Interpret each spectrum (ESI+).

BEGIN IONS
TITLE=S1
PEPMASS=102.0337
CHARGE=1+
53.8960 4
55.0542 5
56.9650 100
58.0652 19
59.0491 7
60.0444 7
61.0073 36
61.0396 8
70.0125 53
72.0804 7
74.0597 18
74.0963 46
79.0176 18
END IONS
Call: No annotation. It comes off at 514 s.

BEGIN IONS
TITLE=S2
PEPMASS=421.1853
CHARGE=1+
137.0963 12 C9H13O+
159.0805 7 C11H11O+
161.0960 25 C11H13O+
165.0907 10 C10H13O2+
167.0700 14 C9H11O3+
175.0752 11 C11H11O2+
181.0861 5 C10H13O3+
187.0746 5 C12H11O2+
189.0915 9 C12H13O2+
207.1017 8 C12H15O3+
249.1117 100 C14H17O4+
END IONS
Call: [M+H]+ of C22H28O8; a weak lead is Lyoniresinol, COc1cc(C2c3c(cc(OC)c(O)c3OC)CC(CO)C2CO)cc(OC)c1O or something close to it. Estimated probability 0.58. It comes off at 515 s.
Ranked candidates for C22H28O8 [M+H]+: Lyoniresinol, COc1cc(C2c3c(cc(OC)c(O)c3OC)CC(CO)C2CO)cc(OC)c1O, p=0.20; COc1cc(CC2COC(c3cc(OC)c(O)c(OC)c3)C2CO)cc(OC)c1O, p=0.04; something else, p=0.76

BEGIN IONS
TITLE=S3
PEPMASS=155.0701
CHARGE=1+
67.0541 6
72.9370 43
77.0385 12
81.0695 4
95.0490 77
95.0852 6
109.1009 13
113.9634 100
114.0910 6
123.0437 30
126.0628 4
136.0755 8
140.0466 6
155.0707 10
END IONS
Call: Composition C8H11O3+; not identified further. Possibly formed in the source. Much of the strong signal is not assigned to this ion. It comes off at 515 s.

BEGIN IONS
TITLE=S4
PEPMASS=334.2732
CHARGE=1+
137.0595 99 C8H9O2+
138.0626 18
147.1164 4 C11H15+
161.1319 5 C12H17+
167.0700 100
168.0739 16
255.2109 8 C19H27+ (C2H9NO2 lost)
281.2260 28 C21H29+ (2 H2O + NH3 lost)
299.2357 20 C21H31O+ (H2O + NH3 lost)
334.2737 13 C21H36NO2+ (precursor)
END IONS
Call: Tentative composition C21H36NO2+. Estimated probability 0.58. It comes off at 515 s.

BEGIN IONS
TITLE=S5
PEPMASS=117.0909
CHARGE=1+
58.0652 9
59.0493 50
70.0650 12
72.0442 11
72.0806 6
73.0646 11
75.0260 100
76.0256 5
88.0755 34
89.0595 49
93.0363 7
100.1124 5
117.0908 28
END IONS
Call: The ion at 59.0493 would be the monomer if this is a proton-bound dimer. Neutral losses: C2H4 to 89.0595. Small ions: 89.0595 C4H9O2+, 88.0755 C4H10NO+, 72.0806 C4H10N+, 72.0442 C3H6NO+, 70.0650 C4H8N+, 59.0493 C3H7O+, 58.0652 C3H8N+. Commonly read as 89.0595 (polyethylene glycol unit), though other structures fit. It comes off at 517 s.

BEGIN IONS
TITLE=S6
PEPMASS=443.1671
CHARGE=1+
135.0803 100 C9H11O+
167.0702 21 C9H11O3+
177.0547 9 C10H9O3+
181.0861 7 C10H13O3+
187.1116 43 C13H15O+
197.0807 37 C10H13O4+
199.1112 18 C14H15O+
203.1062 20 C13H15O2+
209.0808 9 C11H13O4+
215.1062 45 C14H15O2+
217.1215 16 C14H17O2+
227.1067 13 C15H15O2+
233.1171 20 C14H17O3+
245.1172 33 C15H17O3+
END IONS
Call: Tentative composition C22H28NaO8+. Estimated probability 0.60. It comes off at 517 s.

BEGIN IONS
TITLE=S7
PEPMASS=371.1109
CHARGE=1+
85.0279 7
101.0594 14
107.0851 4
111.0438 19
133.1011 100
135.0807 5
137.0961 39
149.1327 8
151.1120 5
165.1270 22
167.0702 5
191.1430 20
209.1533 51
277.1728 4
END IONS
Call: Small ions: 149.1327 C11H17+, 137.0961 C9H13O+, 133.1011 C10H13+, 85.0279 C4H5O2+. It comes off at 518 s.

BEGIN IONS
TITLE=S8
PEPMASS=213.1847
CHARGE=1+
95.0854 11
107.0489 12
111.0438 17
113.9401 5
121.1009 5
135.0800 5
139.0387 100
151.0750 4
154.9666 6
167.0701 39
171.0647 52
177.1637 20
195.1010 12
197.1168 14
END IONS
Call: C13H25O2+; most likely C13H24O2 as [M+H]+. No structure assigned. Much of the strong signal is not assigned to this ion. It comes off at 519 s.

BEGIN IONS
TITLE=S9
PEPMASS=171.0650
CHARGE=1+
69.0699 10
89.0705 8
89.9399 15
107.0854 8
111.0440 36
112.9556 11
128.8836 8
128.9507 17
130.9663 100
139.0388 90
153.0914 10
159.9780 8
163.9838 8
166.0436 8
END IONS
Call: C8H11O4+; most likely C8H10O4 as [M+H]+. No structure assigned. It comes off at 521 s.

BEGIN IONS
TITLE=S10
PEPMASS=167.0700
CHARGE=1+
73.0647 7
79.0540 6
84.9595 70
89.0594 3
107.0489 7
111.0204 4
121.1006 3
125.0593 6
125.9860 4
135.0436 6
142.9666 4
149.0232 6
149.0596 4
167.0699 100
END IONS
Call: C9H11O3+; most likely C9H10O3 as [M+H]+. No structure assigned. It comes off at 523 s.

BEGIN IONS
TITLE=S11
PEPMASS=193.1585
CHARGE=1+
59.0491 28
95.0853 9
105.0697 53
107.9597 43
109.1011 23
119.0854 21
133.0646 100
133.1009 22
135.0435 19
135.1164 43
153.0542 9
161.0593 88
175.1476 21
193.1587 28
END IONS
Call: Composition C13H21O+; not identified further. It comes off at 526 s.

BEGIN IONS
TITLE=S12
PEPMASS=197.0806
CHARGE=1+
107.0854 30 C8H11+ (C2H2O4 lost)
109.0648 34 C7H9O+ (C3H4O3 lost)
113.9634 32
125.0596 39 C7H9O2+ (C3H4O2 lost)
135.1166 65
137.0595 91 C8H9O2+ (C2H4O2 lost)
140.0466 53 C7H8O3+•
151.0389 96 C8H7O3+ (C2H6O lost)
155.0701 65 C8H11O3+ (C2H2O lost)
161.0957 29
167.0703 67 C9H11O3+ (CH2O lost)
179.0703 56 C10H11O3+ (H2O lost)
179.1063 100
197.0812 38 C10H13O4+ (precursor)
END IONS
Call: Composition C10H13O4+; not identified further. Estimated probability 0.99. It comes off at 527 s.
Ranked candidates for C10H12O4 [M+H]+: beta-Hydroxypropiovanillone, COc1cc(C(=O)CCO)ccc1O, p=0.15; something else, p=0.85

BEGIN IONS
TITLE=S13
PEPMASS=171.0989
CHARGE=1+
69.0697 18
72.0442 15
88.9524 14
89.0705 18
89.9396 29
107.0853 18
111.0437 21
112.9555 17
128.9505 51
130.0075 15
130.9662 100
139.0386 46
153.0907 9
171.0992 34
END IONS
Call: No annotation. It comes off at 528 s.

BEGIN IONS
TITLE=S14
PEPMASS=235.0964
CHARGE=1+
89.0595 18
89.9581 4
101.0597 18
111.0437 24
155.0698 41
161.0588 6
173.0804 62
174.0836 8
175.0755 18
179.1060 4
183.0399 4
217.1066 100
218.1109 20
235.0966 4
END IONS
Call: C13H15O4+; most likely C13H14O4 as [M+H]+. No structure assigned. It comes off at 528 s.

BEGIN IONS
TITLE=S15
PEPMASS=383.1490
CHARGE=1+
66.0677 6
84.9684 7
103.0698 6
107.9580 6
131.0490 100 C9H7O+
137.0601 15 C8H9O2+
163.0748 25 C10H11O2+
167.0704 13 C9H11O3+
253.1544 8
380.8743 7
END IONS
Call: Tentative composition C22H23O6+. Estimated probability 0.73. It comes off at 530 s.

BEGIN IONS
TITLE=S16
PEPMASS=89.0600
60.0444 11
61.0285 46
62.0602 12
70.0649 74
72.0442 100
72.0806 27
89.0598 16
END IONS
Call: Neutral losses: C2H4 to 61.0285. Small ions: 61.0285 C2H5O2+, 60.0444 C2H6NO+. It comes off at 530 s.

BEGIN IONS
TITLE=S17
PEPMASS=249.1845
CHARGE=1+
118.0777 16 C9H10+•
150.0675 9
160.1250 6
161.0958 100 C11H13O+ (C5H12O lost)
162.0997 7
176.1198 6
187.0753 7
END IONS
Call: C16H25O2+; most likely C16H24O2 as [M+H]+. No structure assigned. Estimated probability 0.77. It comes off at 531 s.

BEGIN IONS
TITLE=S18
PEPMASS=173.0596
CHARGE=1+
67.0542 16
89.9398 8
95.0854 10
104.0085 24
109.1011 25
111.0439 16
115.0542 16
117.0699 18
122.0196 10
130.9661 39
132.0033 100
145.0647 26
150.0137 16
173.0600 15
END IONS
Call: Composition C11H9O2+; not identified further. Much of the strong signal is not assigned to this ion. It comes off at 533 s.

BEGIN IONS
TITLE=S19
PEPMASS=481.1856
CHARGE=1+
137.0595 100 C8H9O2+
265.0856 11 C17H13O3+
285.1119 9 C17H17O4+
297.1112 11 C18H17O4+
END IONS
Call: Tentative composition C27H29O8+. Estimated probability 0.86. It comes off at 534 s.

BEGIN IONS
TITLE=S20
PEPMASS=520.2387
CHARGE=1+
57.0335 9 C3H5O+
71.0490 86 C4H7O+
83.0488 23 C5H7O+
85.0282 97 C4H5O2+
97.0282 6 C5H5O2+
107.0486 6 C7H7O+
111.0434 6 C6H7O2+
129.0543 43 C6H9O3+
137.0596 16 C8H9O2+
146.0809 6
163.0746 54 C10H11O2+
195.1011 100 C11H15O3+
221.0798 6 C12H13O4+
326.2931 5
END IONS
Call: [M+NH4]+ of C23H34O12; a weak lead is C=CCc1cc(OC)c(OC2OC(COC3OC(C)C(O)C(O)C3O)C(O)C(O)C2O)c(OC)c1 or something close to it. Class: Organooxygen compounds. Estimated probability 0.52. It comes off at 534 s.
Ranked candidates for C23H34O12 [M+NH4]+: C=CCc1cc(OC)c(OC2OC(COC3OC(C)C(O)C(O)C3O)C(O)C(O)C2O)c(OC)c1, p=0.38; something else, p=0.62

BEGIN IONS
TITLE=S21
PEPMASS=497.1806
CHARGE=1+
137.0594 100 C8H9O2+
149.0599 30 C9H9O2+
151.0391 14 C8H7O3+
151.0759 13 C9H11O2+
161.0598 29 C10H9O2+
167.0703 60 C9H11O3+
177.0546 70 C10H9O3+
181.0491 12 C9H9O4+
197.0809 26 C10H13O4+
211.0755 27 C14H11O2+
221.0812 13 C12H13O4+
271.0981 54
299.0919 26 C17H15O5+
329.1036 11
END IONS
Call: C27H29O9+; most likely C27H28O9 as [M+H]+. No structure assigned. Estimated probability 0.72. It comes off at 536 s.

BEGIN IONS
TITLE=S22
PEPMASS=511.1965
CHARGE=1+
107.0488 5 C7H7O+
137.0595 89 C8H9O2+
147.0435 6 C9H7O2+
149.0597 5 C9H9O2+
151.0754 5 C9H11O2+
161.0594 12 C10H9O2+
162.0671 12 C10H10O2+•
167.0700 100 C9H11O3+
181.0492 4 C9H9O4+
191.0694 4 C11H11O3+
265.0852 13 C17H13O3+
285.1119 4 C17H17O4+
295.0966 6 C18H15O4+
297.1114 12 C18H17O4+
END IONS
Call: Tentative composition C28H31O9+. Estimated probability 0.69. It comes off at 538 s.

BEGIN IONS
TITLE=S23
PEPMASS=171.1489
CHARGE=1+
67.0540 16 C5H7+
69.0696 18 C5H9+
72.0443 38 C3H6NO+ (C6H13N lost)
89.0708 55 C3H9N2O+ (C6H10 lost)
89.9396 25
93.0696 31 C7H9+ (C2H10N2O lost)
95.0854 76 C7H11+ (C2H8N2O lost)
109.1010 47 C8H13+ (CH6N2O lost)
112.9556 18
119.0853 33
130.9661 85
137.0959 50
155.1063 61
171.1491 100 C9H19N2O+ (precursor)
END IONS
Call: Composition C9H19N2O+; not identified further. Estimated probability 0.96. It comes off at 538 s.

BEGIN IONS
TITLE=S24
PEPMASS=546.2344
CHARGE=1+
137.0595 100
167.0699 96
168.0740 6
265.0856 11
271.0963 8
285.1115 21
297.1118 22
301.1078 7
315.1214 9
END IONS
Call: Candidate ion formulas, none certain: C28H36NO10+, score 0.33. It comes off at 538 s.

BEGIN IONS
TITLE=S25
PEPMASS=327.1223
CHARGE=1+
98.9839 63
137.0594 45 C8H9O2+
175.0388 8 C10H7O3+
249.0906 34 C17H13O2+ (C2H6O3 lost)
256.1093 100 C16H16O3+•
257.1130 7
266.0933 9
270.0880 33 C16H14O4+•
277.0847 33 C18H13O3+ (CH6O2 lost)
278.0930 17 C18H14O3+•
284.1044 7
285.1110 30 C17H17O4+ (C2H2O lost)
294.0884 31 C18H14O4+•
309.1122 22 C19H17O4+ (H2O lost)
END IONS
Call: C19H19O5+; most likely C19H18O5 as [M+H]+. No structure assigned. Estimated probability 0.82. It comes off at 539 s.

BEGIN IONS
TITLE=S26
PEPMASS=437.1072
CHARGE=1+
73.0282 11 C3H5O2+
123.0438 19 C7H7O2+
149.0231 26 C8H5O3+
153.0179 100 C7H5O4+
167.0331 10 C8H7O4+
167.0700 8 C9H11O3+
195.0284 28 C9H7O5+
231.0648 23 C13H11O4+
259.0596 73 C14H11O5+
287.0547 20 C15H11O6+
305.0646 9 C15H13O7+
END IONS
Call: [M+H]+ of C20H20O11; a weak lead is taxifolin 3-O-xylopyranoside, O=C1c2c(O)cc(O)cc2OC(c2ccc(O)c(O)c2)C1OC1OCC(O)C(O)C1O or something close to it. Estimated probability 0.51. It comes off at 540 s.
Ranked candidates for C20H20O11 [M+H]+: taxifolin 3-O-xylopyranoside, O=C1c2c(O)cc(O)cc2OC(c2ccc(O)c(O)c2)C1OC1OCC(O)C(O)C1O, p=0.35; something else, p=0.65

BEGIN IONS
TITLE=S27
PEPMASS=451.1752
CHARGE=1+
107.0491 16 C7H7O+
137.0596 100 C8H9O2+
149.0233 9 C8H5O3+
153.0179 19 C7H5O4+
167.0701 19 C9H11O3+
215.0702 8 C13H11O3+
221.0592 7 C15H9O2+
243.0647 18 C14H11O4+
267.1015 9 C17H15O3+
285.1127 9 C17H17O4+
316.1297 19 C18H20O5+•
END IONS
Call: C26H27O7+; most likely C26H26O7 as [M+H]+. No structure assigned. This scan alone may not settle the call. Estimated probability 0.78. It comes off at 541 s.
Ranked candidates for C26H26O7 [M+H]+: COc1cc(C2Oc3cc(OCCO)c4c(c3CC2O)CCc2cc(O)ccc2-4)ccc1O, p=0.40; something else, p=0.60

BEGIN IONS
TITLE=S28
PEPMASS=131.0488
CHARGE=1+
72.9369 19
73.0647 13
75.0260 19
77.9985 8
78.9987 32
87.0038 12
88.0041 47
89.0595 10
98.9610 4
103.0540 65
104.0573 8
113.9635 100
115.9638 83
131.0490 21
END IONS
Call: Composition C9H7O+; not identified further. This scan alone may not settle the call. Much of the strong signal is not assigned to this ion. It comes off at 541 s.

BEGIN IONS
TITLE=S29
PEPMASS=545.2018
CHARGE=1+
79.0541 11 C6H7+
107.0489 20 C7H7O+
121.0646 4 C8H9O+
135.0439 50 C8H7O2+
137.0594 53 C8H9O2+
149.0596 35 C9H9O2+
151.0390 9 C8H7O3+
167.0700 100 C9H11O3+
183.0648 7 C9H11O4+
285.1122 4 C17H17O4+
301.1064 32 C17H17O5+
319.1170 11 C17H19O6+
END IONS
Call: C28H33O11+; most likely C28H32O11 as [M+H]+. No structure assigned. Estimated probability 0.76. It comes off at 544 s.

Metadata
Listed for the study as a whole: Bacteria, Fungi
Mass spectrometer: Q Exactive Plus
Run details: material: wood shavings extract; method: reverse phase LC-MS/MS, Q Exactive Plus; extract: 50% methanol soak
Dataset: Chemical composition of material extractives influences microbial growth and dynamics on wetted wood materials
Keywords: metabolomics, built environment, wood
Accession: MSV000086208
